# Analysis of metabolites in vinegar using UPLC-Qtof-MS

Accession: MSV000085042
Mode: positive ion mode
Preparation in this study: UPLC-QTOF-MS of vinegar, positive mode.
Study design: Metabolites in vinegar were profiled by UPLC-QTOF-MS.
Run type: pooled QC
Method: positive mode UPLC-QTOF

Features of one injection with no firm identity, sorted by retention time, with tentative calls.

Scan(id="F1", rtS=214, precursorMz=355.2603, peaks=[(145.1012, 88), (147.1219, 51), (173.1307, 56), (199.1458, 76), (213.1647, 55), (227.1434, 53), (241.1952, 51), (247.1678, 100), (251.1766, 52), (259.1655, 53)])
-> Formula candidates: C24H35O2+ 0.61. Under C24H35O2+: peaks explained: 259.1655 C17H23O2+, 251.1766 C19H23+, 247.1678 C16H23O2+, 241.1952 C18H25+, 227.1434 C16H19O+, 213.1647 C16H21+, 199.1458 C15H19+, 173.1307 C13H17+, 145.1012 C11H13+.

Scan(id="F2", rtS=214, precursorMz=391.2807, peaks=[(149.0191, 45), (159.1165, 10, "C12H15+"), (201.1590, 7), (213.1611, 25, "C16H21+"), (241.1968, 7), (254.2083, 4), (273.1721, 5), (319.2374, 7, "C24H31+"), (337.2589, 10), (355.2629, 100, "C24H35O2+")])
-> Ion C24H39O4+, likely [M+H]+ of C24H38O4; structure open. Class: Steroids and steroid derivatives. (p = 0.86)

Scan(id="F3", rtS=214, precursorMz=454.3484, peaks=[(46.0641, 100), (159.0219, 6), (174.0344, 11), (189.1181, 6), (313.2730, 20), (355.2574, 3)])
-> Formula candidates: C26H48NO5+ 0.74. Under C26H48NO5+: fragments: 313.2730 C19H37O3+, 46.0641 C2H8N+.
